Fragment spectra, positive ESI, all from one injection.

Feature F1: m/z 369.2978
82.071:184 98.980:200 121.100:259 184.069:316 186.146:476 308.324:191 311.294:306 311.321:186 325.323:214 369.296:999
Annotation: No annotation. Retention 8.7 min.

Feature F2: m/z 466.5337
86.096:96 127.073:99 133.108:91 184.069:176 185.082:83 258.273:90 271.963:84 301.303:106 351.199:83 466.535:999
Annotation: Ion formula probably C32H68N+. A better scan would help confirm this. Retention 8.8 min.

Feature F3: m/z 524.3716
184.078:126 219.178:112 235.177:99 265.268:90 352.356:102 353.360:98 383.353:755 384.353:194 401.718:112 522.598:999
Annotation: The ion is C26H55NO7P+. Retention 8.6 min.

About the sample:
Study organism: Homo sapiens
Instrument: maXis
Food sample: FF5
Material: fermented food
Title: CF Sputum vs. Food
Repository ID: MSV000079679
